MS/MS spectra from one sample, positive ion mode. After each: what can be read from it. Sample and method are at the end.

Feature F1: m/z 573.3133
Mz 70.0655; h 100; annotation C4H8N+
Mz 84.0808; h 7; annotation C5H10N+
Mz 86.0602; h 14; annotation C4H8NO+
Mz 86.0966; h 13; annotation C5H12N+
Mz 112.0871; h 29; annotation C5H10N3+
Mz 116.0704; h 10; annotation C5H10NO2+
Mz 120.0806; h 11; annotation C8H10N+
Mz 127.0867; h 20; annotation C6H11N2O+
Mz 129.1024; h 8; annotation C6H13N2O+
Mz 140.0821; h 7; annotation C6H10N3O+
Mz 143.1181; h 6; annotation C7H15N2O+
Mz 155.0817; h 26; annotation C7H11N2O2+
Mz 157.1087; h 18; annotation C6H13N4O+
Mz 169.1085; h 38; annotation C7H13N4O+
Mz 171.0767; h 7; annotation C7H11N2O3+
Mz 197.1032; h 19; annotation C8H13N4O2+
Mz 217.1342; h 13; annotation C13H17N2O+
Mz 573.3146; h 28; annotation precursor
Which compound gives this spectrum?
[M+H]+ of C27H40N8O6; a weak lead is NC(N)=NCCCC(N)C(=O)NCC(=O)N1CCCC1C(=O)NC(Cc1ccccc1)C(=O)N1CCCC1C(=O)O or something close to it. Retention time: 40 s.
Chance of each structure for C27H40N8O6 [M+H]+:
0.24 NC(N)=NCCCC(N)C(=O)NCC(=O)N1CCCC1C(=O)NC(Cc1ccccc1)C(=O)N1CCCC1C(=O)O
0.76 none of these

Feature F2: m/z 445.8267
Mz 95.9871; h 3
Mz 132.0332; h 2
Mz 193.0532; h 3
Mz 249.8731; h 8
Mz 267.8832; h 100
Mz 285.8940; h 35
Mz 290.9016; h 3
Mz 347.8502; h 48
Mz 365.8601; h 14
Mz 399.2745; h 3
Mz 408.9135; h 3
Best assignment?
Likely inorganic or metal-containing ion. Retention time: 45 s.

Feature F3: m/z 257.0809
Mz 95.0493; h 11; annotation C6H7O+
Mz 107.0492; h 18; annotation C7H7O+
Mz 123.0441; h 100; annotation C7H7O2+
Mz 132.9584; h 13
Mz 133.9605; h 6
Mz 135.0443; h 16; annotation C8H7O2+
Mz 137.0235; h 8; annotation C7H5O3+
Mz 150.9688; h 7
Mz 151.9705; h 2
Mz 155.9742; h 6
Mz 163.0392; h 54; annotation C9H7O3+ loss of C6H6O
Mz 168.0892; h 6
Mz 174.9639; h 3
Mz 176.9617; h 3
Mz 191.9716; h 18
Mz 192.9741; h 23
Mz 215.9916; h 3
Mz 257.0811; h 74; annotation precursor
Annotation?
Likely Dihydrodaidzein, O=C1c2ccc(O)cc2OCC1c1ccc(O)cc1 (C15H12O4, [M+H]+). Class: Isoflavonoids. Retention time: 56 s.
Chance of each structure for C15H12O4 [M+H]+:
0.84 Dihydrodaidzein, O=C1c2ccc(O)cc2OCC1c1ccc(O)cc1
0.03 4,6-dihydroxy-2-(4-hydroxyphenyl)-2,3-dihydroinden-1-one, O=C1c2cc(O)cc(O)c2CC1c1ccc(O)cc1
0.13 none of these

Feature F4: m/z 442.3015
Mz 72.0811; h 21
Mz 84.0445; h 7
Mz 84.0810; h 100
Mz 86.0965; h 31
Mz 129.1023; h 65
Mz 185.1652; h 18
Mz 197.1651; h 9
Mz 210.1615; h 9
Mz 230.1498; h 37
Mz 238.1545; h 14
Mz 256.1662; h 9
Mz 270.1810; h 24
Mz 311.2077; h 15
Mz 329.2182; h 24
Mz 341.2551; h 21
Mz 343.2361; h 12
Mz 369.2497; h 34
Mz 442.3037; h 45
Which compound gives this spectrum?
No annotation. Retention time: 93 s.

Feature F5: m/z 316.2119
Mz 62.0605; h 7; annotation C2H8NO+
Mz 81.0700; h 6; annotation C6H9+
Mz 84.0809; h 4
Mz 102.0914; h 100; annotation C5H12NO+
Mz 115.0388; h 3
Mz 123.1169; h 20; annotation C9H15+
Mz 128.1072; h 5; annotation C7H14NO+
Mz 316.2122; h 56; annotation precursor
Which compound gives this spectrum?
C16H30NO5+; most likely C16H29NO5 as [M+H]+. No structure assigned. Class: Fatty Acyls. Retention time: 116 s.
Chance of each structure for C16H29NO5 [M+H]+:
0.11 COC(=O)CCC(=O)OCCN1C(C)(C)CC(O)CC1(C)C
0.03 CC1(C)CC(OC(=O)CCCC(=O)O)CC(C)(C)N1CCO (in silico)
0.03 COC(=O)CCC(=O)OC1CC(C)(C)N(CCO)C(C)(C)C1 (in silico)
0.83 none of these

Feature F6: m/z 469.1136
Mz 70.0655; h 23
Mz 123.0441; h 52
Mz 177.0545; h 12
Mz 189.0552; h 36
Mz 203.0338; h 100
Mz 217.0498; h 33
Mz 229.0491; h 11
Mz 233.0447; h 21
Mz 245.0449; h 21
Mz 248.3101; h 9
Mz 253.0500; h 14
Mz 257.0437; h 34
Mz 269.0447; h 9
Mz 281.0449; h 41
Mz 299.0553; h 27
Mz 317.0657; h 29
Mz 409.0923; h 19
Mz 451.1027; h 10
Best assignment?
Precursor loses C2H4O2 to 409.0923. Retention time: 212 s.

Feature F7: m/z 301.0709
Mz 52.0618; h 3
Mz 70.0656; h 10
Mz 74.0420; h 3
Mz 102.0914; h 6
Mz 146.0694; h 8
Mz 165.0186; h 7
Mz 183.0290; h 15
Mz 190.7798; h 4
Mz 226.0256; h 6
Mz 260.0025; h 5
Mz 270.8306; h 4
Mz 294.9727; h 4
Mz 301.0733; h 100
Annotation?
Unknown. Retention time: 229 s.

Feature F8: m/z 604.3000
Mz 70.0655; h 100; annotation C4H8N+
Mz 72.0812; h 48; annotation C4H10N+
Mz 98.0600; h 5; annotation C5H8NO+
Mz 116.0707; h 16; annotation C5H10NO2+
Mz 136.0759; h 43; annotation C8H10NO+
Mz 169.1336; h 43; annotation C9H17N2O+
Mz 197.1291; h 29; annotation C10H17N2O2+
Mz 209.0913; h 5
Mz 227.1027; h 31; annotation C10H15N2O4+
Mz 233.1293; h 31; annotation C13H17N2O2+
Mz 261.1238; h 37; annotation C14H17N2O3+
Mz 326.1722; h 18; annotation C15H24N3O5+
Mz 342.1829; h 8
Mz 360.1925; h 10; annotation C19H26N3O4+
Mz 441.2372; h 7
Mz 461.2386; h 4; annotation C23H33N4O6+
Mz 489.2346; h 12; annotation C24H33N4O7+
Mz 588.8126; h 5
Identity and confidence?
[M+H]+ of C29H41N5O9; probably beta-casochemotide-1, CC(C)C(NC(=O)C1CCCN1C(=O)C(N)Cc1ccc(O)cc1)C(=O)NC(CCC(=O)O)C(=O)N1CCCC1C(=O)O or a near isomer. Class: Polypeptides. Retention time: 230 s.
Chance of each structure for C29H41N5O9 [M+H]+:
0.76 beta-casochemotide-1, CC(C)C(NC(=O)C1CCCN1C(=O)C(N)Cc1ccc(O)cc1)C(=O)NC(CCC(=O)O)C(=O)N1CCCC1C(=O)O
0.24 none of these

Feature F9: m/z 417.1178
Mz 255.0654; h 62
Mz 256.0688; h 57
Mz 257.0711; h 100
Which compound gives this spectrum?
Composition C21H21O9+; not identified further. Some main peaks are unassigned, so the spectrum may be mixed. Retention time: 293 s.

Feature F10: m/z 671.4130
Mz 52.0679; h 5
Mz 64.8980; h 6
Mz 70.0654; h 100; annotation C4H8N+
Mz 72.0813; h 15; annotation C4H10N+
Mz 98.0604; h 20; annotation C5H8NO+
Mz 119.8724; h 7
Mz 120.0807; h 36; annotation C8H10N+
Mz 126.0556; h 20; annotation C6H8NO2+
Mz 171.1499; h 7; annotation C9H19N2O+
Mz 172.8248; h 6
Mz 199.1435; h 14; annotation C10H19N2O2+
Mz 217.1331; h 49; annotation C13H17N2O+
Mz 245.1290; h 19; annotation C14H17N2O2+
Mz 279.1711; h 19; annotation C15H23N2O3+
Mz 360.1969; h 8; annotation C24H26NO2+
Mz 376.2246; h 16; annotation C22H32O5+•
Mz 473.2766; h 77; annotation C25H37N4O5+
Mz 527.8492; h 8
Identity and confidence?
[M+H]+ of C35H54N6O7; a weak lead is CC(C)CC(NC(=O)C(Cc1ccccc1)NC(=O)C1CCCN1C(=O)C1CCCN1C(=O)C(NC(=O)C(N)C(C)C)C(C)C)C(=O)O or something close to it. Class: Polypeptides. Retention time: 360 s.
Chance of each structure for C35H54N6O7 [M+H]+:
0.60 CC(C)CC(NC(=O)C(Cc1ccccc1)NC(=O)C1CCCN1C(=O)C1CCCN1C(=O)C(NC(=O)C(N)C(C)C)C(C)C)C(=O)O
0.04 CCC(C)C(NC(=O)C(Cc1ccccc1)NC(=O)C1CCCN1C(=O)C1CCCN1C(=O)C(NC(=O)C(N)C(C)C)C(C)C)C(=O)O (in silico)
0.36 none of these

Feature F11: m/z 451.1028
Mz 107.0492; h 100; annotation C7H7O+
Mz 147.0448; h 8; annotation C9H7O2+
Mz 175.0403; h 5
Mz 201.0179; h 14
Mz 215.0347; h 9; annotation C12H7O4+
Mz 217.0511; h 9
Mz 229.0518; h 5
Mz 243.0292; h 20; annotation C13H7O5+
Mz 257.0457; h 9; annotation C14H9O5+
Mz 259.0610; h 4; annotation C14H11O5+
Mz 261.0401; h 7; annotation C13H9O6+
Mz 285.0398; h 66; annotation C15H9O6+
Mz 301.0714; h 5; annotation C16H13O6+
Mz 327.0519; h 14
Mz 386.1056; h 3
Mz 391.0816; h 3
Mz 407.1147; h 7
Mz 433.0906; h 24
Best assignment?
C24H19O9+; most likely C24H18O9 as [M+H]+. No structure assigned. Retention time: 395 s.

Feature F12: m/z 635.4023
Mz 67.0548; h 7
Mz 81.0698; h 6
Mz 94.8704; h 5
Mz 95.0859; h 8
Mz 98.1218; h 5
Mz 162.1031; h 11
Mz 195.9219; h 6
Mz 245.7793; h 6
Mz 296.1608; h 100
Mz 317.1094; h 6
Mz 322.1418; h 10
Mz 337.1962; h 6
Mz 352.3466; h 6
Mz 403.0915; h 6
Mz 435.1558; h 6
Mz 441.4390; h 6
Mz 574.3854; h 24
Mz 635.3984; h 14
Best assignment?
Not annotated. Retention time: 498 s.

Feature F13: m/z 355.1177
Mz 100.9982; h 2
Mz 103.9243; h 2
Mz 114.0979; h 2
Mz 130.0354; h 2
Mz 155.0486; h 2; annotation C11H7O+
Mz 173.0603; h 2; annotation C11H9O2+
Mz 183.0449; h 12; annotation C12H7O2+
Mz 187.0760; h 3; annotation C12H11O2+
Mz 215.0703; h 10; annotation C13H11O3+
Mz 216.0779; h 10; annotation C13H12O3+•
Mz 229.0845; h 2
Mz 272.2403; h 2
Mz 290.3609; h 2
Mz 340.0944; h 3; annotation C19H16O6+•
Mz 355.1181; h 100; annotation precursor
Identity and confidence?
C20H19O6+; most likely C20H18O6 as [M+H]+. No structure assigned. Retention time: 524 s.

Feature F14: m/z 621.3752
Mz 67.0547; h 5; annotation C5H7+
Mz 69.0342; h 8; annotation C4H5O+
Mz 71.0495; h 5; annotation C4H7O+
Mz 81.0338; h 28; annotation C5H5O+
Mz 81.0705; h 10; annotation C6H9+
Mz 95.0859; h 7; annotation C7H11+
Mz 99.0447; h 6; annotation C5H7O2+
Mz 119.0845; h 7
Mz 175.0870; h 8; annotation C10H11N2O+
Mz 186.2174; h 5
Mz 191.0816; h 100; annotation C10H11N2O2+
Mz 261.2228; h 7
Mz 307.1278; h 37
Mz 307.8215; h 7
Mz 325.1397; h 51; annotation C15H21N2O6+
Mz 567.3489; h 7
Mz 603.3670; h 8
What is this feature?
C33H53N2O9+; most likely C33H52N2O9 as [M+H]+. No structure assigned. Retention time: 573 s.

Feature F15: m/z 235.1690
Mz 69.0339; h 14; annotation C4H5O+
Mz 69.0371; h 2
Mz 91.0546; h 2
Mz 107.0856; h 5; annotation C8H11+
Mz 109.0647; h 3
Mz 109.1013; h 7; annotation C8H13+
Mz 111.0809; h 2
Mz 123.1167; h 3
Mz 125.0962; h 43; annotation C8H13O+
Mz 137.0963; h 95; annotation C9H13O+ loss of C6H10O
Mz 151.1119; h 75; annotation C10H15O+ loss of C5H8O
Mz 179.1068; h 100; annotation C11H15O2+ loss of C4H8
Mz 179.1302; h 2
Mz 224.1511; h 2
Mz 235.1698; h 15; annotation precursor
Which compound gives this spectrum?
C15H23O2+; most likely C15H22O2 as [M+H]+. No structure assigned. Retention time: 577 s.
Chance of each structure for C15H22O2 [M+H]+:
0.25 CC(C)=CC(=O)CC(C)C1CCC(C)=CC1=O
0.04 3,7,11-trimethyl-9-oxododeca-2,7,10-trienal, CC(C)=CC(=O)C=C(C)CCCC(C)=CC=O
0.03 CC(C)=CC(=O)CC1(C)C2CCC1(C)C(=O)C2
0.68 none of these

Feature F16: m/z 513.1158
Mz 84.0611; h 3
Mz 102.8776; h 4
Mz 115.9334; h 3
Mz 129.0847; h 4
Mz 206.7676; h 4
Mz 257.0449; h 100; annotation C14H9O5+
Mz 285.0395; h 9; annotation C15H9O6+
Mz 287.0555; h 34; annotation C15H11O6+
Mz 297.9238; h 4
Mz 302.1182; h 4
Mz 397.3157; h 4
Mz 416.7975; h 4
Mz 513.1191; h 41; annotation precursor
Which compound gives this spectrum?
C29H21O9+; most likely C29H20O9 as [M+H]+. No structure assigned. Retention time: 585 s.

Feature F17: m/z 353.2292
Mz 133.8507; h 3
Mz 193.1206; h 14; annotation C10H18NaO2+
Mz 251.1257; h 100; annotation C12H20NaO4+
Mz 270.0550; h 5
Mz 312.0667; h 5
Mz 341.1541; h 4
Mz 353.2306; h 36; annotation precursor
Identity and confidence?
C18H34NaO5+; most likely C18H34O5 as [M+Na]+. No structure assigned. This ion alone may not settle the call. Retention time: 615 s.

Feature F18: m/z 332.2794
Mz 67.0547; h 20; annotation C5H7+
Mz 69.0703; h 10; annotation C5H9+
Mz 81.0701; h 27; annotation C6H9+
Mz 85.1012; h 16; annotation C6H13+
Mz 93.0701; h 9; annotation C7H9+
Mz 95.0856; h 27; annotation C7H11+
Mz 97.1014; h 10; annotation C7H13+
Mz 107.0857; h 13; annotation C8H11+
Mz 109.1013; h 21; annotation C8H13+
Mz 113.0965; h 17; annotation C7H13O+
Mz 121.1013; h 10; annotation C9H13+
Mz 123.1170; h 10; annotation C9H15+
Mz 125.0965; h 9; annotation C8H13O+
Mz 133.1018; h 13; annotation C10H13+
Mz 135.1168; h 16; annotation C10H15+
Mz 153.1273; h 10; annotation C10H17O+
Mz 261.2217; h 19; annotation C18H29O+ loss of H9NO3
Mz 279.2323; h 100; annotation C18H31O2+ loss of 2 H2O + NH3
What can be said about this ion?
C18H38NO4+; most likely C18H34O4 as [M+NH4]+. No structure assigned. Retention time: 622 s.

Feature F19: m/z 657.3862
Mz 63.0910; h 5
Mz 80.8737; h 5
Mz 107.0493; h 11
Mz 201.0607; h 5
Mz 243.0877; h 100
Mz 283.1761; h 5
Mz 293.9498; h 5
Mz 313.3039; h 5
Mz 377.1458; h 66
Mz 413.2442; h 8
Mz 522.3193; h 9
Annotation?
Candidate ion formulas, none certain: C35H53N4O8+ (score 0.10, explains 78%). Retention time: 657 s.

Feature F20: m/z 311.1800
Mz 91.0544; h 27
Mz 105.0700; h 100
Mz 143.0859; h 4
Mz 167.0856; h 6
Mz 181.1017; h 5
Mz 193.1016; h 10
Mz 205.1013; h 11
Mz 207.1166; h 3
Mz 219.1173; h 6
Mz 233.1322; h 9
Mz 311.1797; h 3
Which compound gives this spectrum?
Candidate ion formulas, none certain: C24H23+ (score 0.66, explains 95%). If C24H23+: fragment formulas: 233.1322 C18H17+, 219.1173 C17H15+, 205.1013 C16H13+, 193.1016 C15H13+, 181.1017 C14H13+, 167.0856 C13H11+, 143.0859 C11H11+, 105.0700 C8H9+, 91.0544 C7H7+. Retention time: 681 s.

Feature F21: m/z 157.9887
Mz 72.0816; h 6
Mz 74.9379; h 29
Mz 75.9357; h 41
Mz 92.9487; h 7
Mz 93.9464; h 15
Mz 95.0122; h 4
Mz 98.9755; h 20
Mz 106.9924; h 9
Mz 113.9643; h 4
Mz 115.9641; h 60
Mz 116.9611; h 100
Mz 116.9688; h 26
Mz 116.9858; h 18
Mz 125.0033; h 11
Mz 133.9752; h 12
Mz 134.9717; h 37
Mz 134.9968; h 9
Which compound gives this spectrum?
Likely inorganic or metal-containing ion. Retention time: 860 s.

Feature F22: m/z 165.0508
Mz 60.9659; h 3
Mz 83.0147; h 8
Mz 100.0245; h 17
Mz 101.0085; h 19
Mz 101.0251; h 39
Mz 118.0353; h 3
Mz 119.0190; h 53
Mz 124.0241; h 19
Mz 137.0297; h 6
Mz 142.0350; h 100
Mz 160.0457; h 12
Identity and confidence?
Likely magnesium adduct ion: MgC6H9N2O2+. Retention time: 889 s.

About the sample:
Species: Roseburia inulinivorans
MS platform: Q Exactive
Setting: anaerobic
Medium: PBS 1x enriched with chemical compounds
Material: bacterial culture
Time: 72 h
Method: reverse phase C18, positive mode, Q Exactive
Extract: methanol-water 1:1
Study: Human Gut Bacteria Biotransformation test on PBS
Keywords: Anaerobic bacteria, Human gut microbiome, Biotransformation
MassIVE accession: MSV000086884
